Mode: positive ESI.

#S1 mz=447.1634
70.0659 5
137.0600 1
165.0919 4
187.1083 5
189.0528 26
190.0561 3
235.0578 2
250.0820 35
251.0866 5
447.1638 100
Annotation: Fragments with one fitting formula: 165.0919 C10H13O2+, 70.0659 C4H8N+. Formula: undetermined. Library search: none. Eluted at 516 s.

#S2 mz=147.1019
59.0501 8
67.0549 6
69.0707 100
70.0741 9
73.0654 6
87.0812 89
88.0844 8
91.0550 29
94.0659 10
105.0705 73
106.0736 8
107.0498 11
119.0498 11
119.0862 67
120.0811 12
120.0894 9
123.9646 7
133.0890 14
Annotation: Precursor loses C2H4O2 to 87.0812. Fragments with one fitting formula: 87.0812 C5H11O+, 73.0654 C4H9O+. Formula: undetermined. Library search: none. Eluted at 516 s.

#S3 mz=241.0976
81.0343 3
93.0375 3
163.0090 3
181.0766 19 C12H9N2+ (loss of C2H4O2)
182.0810 4
195.0922 15 C13H11N2+ (loss of CH2O2)
196.0963 4
209.0149 5
223.0872 92 C14H11N2O+ (loss of H2O)
224.0384 31
224.0906 21
241.0979 100 C14H13N2O2+ precursor
Annotation: Tentatively O=C(O)CCc1nccc2c1[nH]c1ccccc12 (C14H12N2O2, [M+H]+). Class: Harmala alkaloids. (p = 0.51). Eluted at 517 s.
Chance of each structure for C14H12N2O2 [M+H]+: 51% O=C(O)CCc1nccc2c1[nH]c1ccccc12; 8% 1-[3-(hydroxymethyl)-9H-pyrido[3,4-b]indol-1-yl]ethanone, CC(=O)c1nc(CO)cc2c1[nH]c1ccccc12; 3% 3-(5H-pyrido[4,3-b]indol-6-yl)propanoic acid, O=C(O)CCc1cccc2c1[nH]c1ccncc12; 38% something else

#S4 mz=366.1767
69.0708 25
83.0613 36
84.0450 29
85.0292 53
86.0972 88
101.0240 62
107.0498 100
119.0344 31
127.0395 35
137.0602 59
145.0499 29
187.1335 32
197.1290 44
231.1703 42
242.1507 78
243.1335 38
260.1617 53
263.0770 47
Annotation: Fragments with one fitting formula: 127.0395 C6H7O3+, 119.0344 C4H7O4+, 107.0498 C7H7O+, 101.0240 C4H5O3+, 86.0972 C5H12N+, 85.0292 C4H5O2+, 84.0450 C4H6NO+, 83.0613 C4H7N2+. Formula: undetermined. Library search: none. Eluted at 517 s.

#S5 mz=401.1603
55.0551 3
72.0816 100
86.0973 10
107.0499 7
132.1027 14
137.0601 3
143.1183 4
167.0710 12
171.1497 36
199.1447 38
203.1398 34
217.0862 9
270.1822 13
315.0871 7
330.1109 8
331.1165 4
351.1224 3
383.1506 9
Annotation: Ion formula probably C22H25O7+. This scan alone may not settle the call. Much of the strong signal is not assigned to this ion. Eluted at 517 s.

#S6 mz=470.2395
70.0660 50
76.0223 21
86.0973 11
103.0548 17 C8H7+
107.0496 7 C7H7O+
131.0497 100 C9H7O+
132.0528 12
137.0605 25 C8H9O2+
162.0224 12
163.0756 29 C10H11O2+
167.0712 41 C9H11O3+
179.0492 6 C13H7O+
227.0921 36 C11H15O5+
273.1142 6
295.1883 19
308.0915 50 C15H16O7+•
425.1472 7
470.2393 18 C23H36NO9+ precursor
Annotation: Ion formula C23H36NO9+; adduct and structure open. This scan alone may not settle the call. (p = 0.94). Eluted at 518 s.

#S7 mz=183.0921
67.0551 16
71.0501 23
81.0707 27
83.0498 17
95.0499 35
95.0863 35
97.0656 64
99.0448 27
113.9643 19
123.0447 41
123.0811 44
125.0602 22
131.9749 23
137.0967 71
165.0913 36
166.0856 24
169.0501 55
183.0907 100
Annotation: Formula: undetermined. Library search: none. Eluted at 518 s.

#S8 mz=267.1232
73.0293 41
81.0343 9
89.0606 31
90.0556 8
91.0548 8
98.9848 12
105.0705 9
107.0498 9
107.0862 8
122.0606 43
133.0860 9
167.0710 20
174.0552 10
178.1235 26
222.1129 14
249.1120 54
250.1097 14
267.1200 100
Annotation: Precursor loses C6H10O5 to 105.0705. Fragments with one fitting formula: 122.0606 C7H8NO+, 107.0862 C8H11+, 107.0498 C7H7O+, 105.0705 C8H9+, 91.0548 C7H7+, 90.0556 C3H8NO2+, 89.0606 C4H9O2+, 81.0343 C5H5O+, 73.0293 C3H5O2+. Formula: undetermined. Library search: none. Eluted at 518 s.

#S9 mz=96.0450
53.0031 1 C3HO+ (loss of C2H5N)
55.0187 1 C3H3O+ (loss of C2H3N)
55.0552 2
67.0551 1
68.0503 3 C4H6N+ (loss of CO)
68.0583 1
69.0344 6 C4H5O+ (loss of HCN)
69.0455 1
69.0708 1
71.0136 1
79.0550 2
96.0451 100 C5H6NO+ precursor
Annotation: Ion formula probably C5H6NO+. (p = 0.57). Eluted at 518 s.

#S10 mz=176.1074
91.0549 59 C7H7+ (loss of C4H7NO)
93.0706 58 C7H9+ (loss of C4H5NO)
105.0707 36 C8H9+ (loss of C3H5NO)
106.0421 59 C7H6O+•
107.0861 36 C8H11+ (loss of C3H3NO)
117.0341 54 C8H5O+ (loss of C3H9N)
117.0704 36 C9H9+ (loss of C2H5NO)
121.0654 63 C8H9O+ (loss of C3H5N)
121.1018 47 C9H13+ (loss of C2HNO)
131.0859 55 C10H11+ (loss of CH3NO)
133.1017 39 C10H13+ (loss of HNCO)
145.0289 100
148.1122 45 C10H14N+ (loss of CO)
149.0600 77
149.0963 35 C10H13O+ (loss of HCN)
158.0818 40
159.1173 47
160.0761 47 C10H10NO+ (loss of CH4)
Annotation: Ion formula probably C11H14NO+. (p = 0.82). Eluted at 518 s.

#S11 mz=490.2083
69.0344 6 C4H5O+
70.0660 22 C4H8N+
85.0292 14 C4H5O2+
87.0448 10 C4H7O2+
89.0605 18 C4H9O2+
103.0397 23 C4H7O3+
133.0867 9 C6H13O3+
147.0447 13 C9H7O2+
251.1086 6 C17H15O2+
255.1022 19 C16H15O3+
261.0928 6 C18H13O2+
279.1028 13 C18H15O3+
293.1184 15 C19H17O3+
311.1288 44 C19H19O4+
312.1309 7
473.2613 18
477.1543 9
490.2108 100 C25H32NO9+ precursor
Annotation: Ion formula probably C25H32NO9+. (p = 0.79). Eluted at 519 s.

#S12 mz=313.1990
73.0293 2 C3H5O2+
74.0324 1
137.0601 3 C8H9O2+
160.0759 1
177.1023 1
240.1533 1
313.1991 100 C15H30NaO5+ precursor
Annotation: Ion C15H30NaO5+, likely [M+Na]+ of C15H30O5; structure open. Another ion of the same compound would help confirm this. (p = 0.77). Eluted at 519 s.

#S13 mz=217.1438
55.0552 48 C4H7+
57.0345 28 C3H5O+
67.0551 16 C5H7+
69.0708 18 C5H9+
79.0551 38 C6H7+
81.0707 23 C6H9+
83.0500 14 C5H7O+
83.0864 40 C6H11+
94.0421 30 C6H6O+•
95.0500 20 C6H7O+
97.1020 85 C7H13+
107.0863 32 C8H11+
108.0450 10
110.0607 15
125.0967 48 C8H13O+ (loss of C3H8O3)
143.1073 8 C8H15O2+ (loss of C3H6O2)
200.0708 9
217.1439 100 C11H21O4+ precursor
Annotation: Tentatively the lipid MG 8:0;O (C11H22O5, [M+H-H2O]+). (p = 0.76). Eluted at 519 s.

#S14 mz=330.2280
62.0610 5 C2H8NO+
81.0707 11 C6H9+
84.0816 8 C5H10N+
98.9850 9
101.0240 4 C4H5O3+
102.0920 100 C5H12NO+
103.0953 8
123.1174 18 C9H15+
128.1074 4
129.0552 4
223.1236 4
224.1312 4
330.2285 58 C17H32NO5+ precursor
Annotation: Ion C17H32NO5+, likely [M+H]+ of C17H31NO5; structure open. (p = 0.82). Eluted at 519 s.
Chance of each structure for C17H31NO5 [M+H]+: 16% CCOC(=O)CCC(=O)OC1CC(C)(C)N(CCO)C(C)(C)C1 (in silico); 5% CCOC(=O)CCC(=O)OC(C)N1C(C)(C)CC(O)CC1(C)C; 79% something else

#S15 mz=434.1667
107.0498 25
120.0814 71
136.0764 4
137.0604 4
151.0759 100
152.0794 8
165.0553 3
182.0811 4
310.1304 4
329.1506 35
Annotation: Fragments with one fitting formula: 120.0814 C8H10N+, 107.0498 C7H7O+. Formula: undetermined. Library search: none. Eluted at 520 s.

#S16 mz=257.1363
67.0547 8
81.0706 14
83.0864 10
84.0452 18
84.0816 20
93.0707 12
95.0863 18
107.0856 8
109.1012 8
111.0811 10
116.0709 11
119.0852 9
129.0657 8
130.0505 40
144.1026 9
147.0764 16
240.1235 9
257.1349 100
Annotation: Fragments with one fitting formula: 95.0863 C7H11+, 93.0707 C7H9+, 84.0816 C5H10N+, 84.0452 C4H6NO+, 83.0864 C6H11+, 81.0706 C6H9+, 67.0547 C5H7+. Formula: undetermined. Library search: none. Eluted at 520 s.

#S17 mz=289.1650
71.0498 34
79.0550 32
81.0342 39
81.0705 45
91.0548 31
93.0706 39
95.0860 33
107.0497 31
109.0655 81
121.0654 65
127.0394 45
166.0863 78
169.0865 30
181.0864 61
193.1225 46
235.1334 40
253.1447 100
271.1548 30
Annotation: Precursor loses H2O to 271.1548, 2 H2O to 253.1447, 3 H2O to 235.1334. Fragments with one fitting formula: 127.0394 C6H7O3+, 109.0655 C7H9O+, 95.0860 C7H11+, 93.0706 C7H9+, 81.0705 C6H9+, 81.0342 C5H5O+, 79.0550 C6H7+, 71.0498 C4H7O+. Formula: undetermined. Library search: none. Eluted at 520 s.

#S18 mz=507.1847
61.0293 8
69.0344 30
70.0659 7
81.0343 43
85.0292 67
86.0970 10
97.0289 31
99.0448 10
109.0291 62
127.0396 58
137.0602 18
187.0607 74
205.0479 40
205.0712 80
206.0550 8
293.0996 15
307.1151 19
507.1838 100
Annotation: Fragments with one fitting formula: 127.0396 C6H7O3+, 109.0291 C6H5O2+, 99.0448 C5H7O2+, 97.0289 C5H5O2+, 86.0970 C5H12N+, 85.0292 C4H5O2+, 81.0343 C5H5O+, 70.0659 C4H8N+. Formula: undetermined. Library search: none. Eluted at 520 s.

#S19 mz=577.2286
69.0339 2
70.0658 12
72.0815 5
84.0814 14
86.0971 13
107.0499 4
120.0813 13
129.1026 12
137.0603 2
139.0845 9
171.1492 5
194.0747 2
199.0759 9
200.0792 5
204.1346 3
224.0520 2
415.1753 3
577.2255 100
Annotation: Fragments with one fitting formula: 129.1026 C6H13N2O+, 120.0813 C8H10N+, 107.0499 C7H7O+, 86.0971 C5H12N+, 84.0814 C5H10N+, 72.0815 C4H10N+, 70.0658 C4H8N+, 69.0339 C4H5O+. Formula: undetermined. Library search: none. Eluted at 521 s.

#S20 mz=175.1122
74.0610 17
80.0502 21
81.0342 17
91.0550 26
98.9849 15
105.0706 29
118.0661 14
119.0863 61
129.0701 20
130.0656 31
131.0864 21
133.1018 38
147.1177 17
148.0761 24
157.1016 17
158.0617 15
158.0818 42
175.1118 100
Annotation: Precursor loses H2O to 157.1016, CO to 147.1177, C2H2O to 133.1018, C2H6O to 129.0701. Fragments with one fitting formula: 157.1016 C12H13+, 147.1177 C11H15+, 133.1018 C10H13+, 131.0864 C10H11+, 130.0656 C9H8N+, 129.0701 C10H9+, 119.0863 C9H11+, 118.0661 C8H8N+, 105.0706 C8H9+, 91.0550 C7H7+, 81.0342 C5H5O+. Formula: undetermined. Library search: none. Eluted at 521 s.

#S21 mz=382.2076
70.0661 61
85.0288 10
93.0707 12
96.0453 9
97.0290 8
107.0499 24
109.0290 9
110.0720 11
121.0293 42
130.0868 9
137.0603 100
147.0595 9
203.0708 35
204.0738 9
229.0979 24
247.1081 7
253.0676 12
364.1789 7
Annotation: Fragments with one fitting formula: 137.0603 C8H9O2+, 130.0868 C6H12NO2+, 110.0720 C5H8N3+, 109.0290 C6H5O2+, 107.0499 C7H7O+, 97.0290 C5H5O2+, 96.0453 C5H6NO+, 93.0707 C7H9+, 85.0288 C4H5O2+. Formula: undetermined. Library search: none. Eluted at 521 s.

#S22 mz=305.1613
70.0660 11 C4H8N+
103.0549 10 C8H7+
112.0878 4
114.1033 3
131.0497 100 C9H7O+
132.0530 9
158.0930 15 C6H12N3O2+
175.1198 7 C6H15N4O2+
219.1756 4
246.1120 3
288.1353 5 C15H18N3O3+ (loss of NH3)
305.1612 64 C15H21N4O3+ precursor
Annotation: Tentatively N=C(N)NCCCC(NC(=O)C=Cc1ccccc1)C(=O)O (C15H20N4O3, [M+H]+). Class: Carboxylic acids and derivatives. (p = 0.64). Eluted at 521 s.
Chance of each structure for C15H20N4O3 [M+H]+: 64% N=C(N)NCCCC(NC(=O)C=Cc1ccccc1)C(=O)O; 36% something else

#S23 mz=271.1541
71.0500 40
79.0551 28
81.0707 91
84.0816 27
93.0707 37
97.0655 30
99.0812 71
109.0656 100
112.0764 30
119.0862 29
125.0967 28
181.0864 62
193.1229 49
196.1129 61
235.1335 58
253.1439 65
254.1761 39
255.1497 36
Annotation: Precursor loses H2O to 253.1439, 2 H2O to 235.1335, C6H10O4 to 125.0967. Fragments with one fitting formula: 125.0967 C8H13O+, 119.0862 C9H11+, 112.0764 C6H10NO+, 109.0656 C7H9O+, 99.0812 C6H11O+, 97.0655 C6H9O+, 93.0707 C7H9+, 84.0816 C5H10N+, 81.0707 C6H9+, 79.0551 C6H7+, 71.0500 C4H7O+. Formula: undetermined. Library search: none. Eluted at 522 s.

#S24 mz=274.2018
67.0551 4 C5H7+
84.0816 79
93.0707 3
102.0920 26
109.1018 3
130.0658 28
130.0868 63
157.0763 4
158.0606 4
169.0763 11
172.1126 100 C12H14N+
211.1237 13
229.1343 65
257.1292 40
Annotation: Ion formula C14H28NO4+; adduct and structure open. This scan alone may not settle the call. (p = 0.96). Eluted at 522 s.

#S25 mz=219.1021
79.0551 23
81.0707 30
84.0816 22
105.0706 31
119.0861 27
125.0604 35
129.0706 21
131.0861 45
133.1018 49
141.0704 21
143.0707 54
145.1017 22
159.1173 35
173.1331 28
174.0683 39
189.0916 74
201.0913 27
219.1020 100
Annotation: Precursor loses H2O to 201.0913, CH2O to 189.0916, C2H2O3 to 145.1017, C3H2O3 to 133.1018. Fragments with one fitting formula: 159.1173 C12H15+, 145.1017 C11H13+, 141.0704 C11H9+, 133.1018 C10H13+, 131.0861 C10H11+, 129.0706 C10H9+, 125.0604 C7H9O2+, 119.0861 C9H11+, 105.0706 C8H9+, 84.0816 C5H10N+, 81.0707 C6H9+, 79.0551 C6H7+. Formula: undetermined. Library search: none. Eluted at 522 s.

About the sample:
Source: Cyrtopodium glutiniferum
Instrument: Q Exactive Plus
Preparation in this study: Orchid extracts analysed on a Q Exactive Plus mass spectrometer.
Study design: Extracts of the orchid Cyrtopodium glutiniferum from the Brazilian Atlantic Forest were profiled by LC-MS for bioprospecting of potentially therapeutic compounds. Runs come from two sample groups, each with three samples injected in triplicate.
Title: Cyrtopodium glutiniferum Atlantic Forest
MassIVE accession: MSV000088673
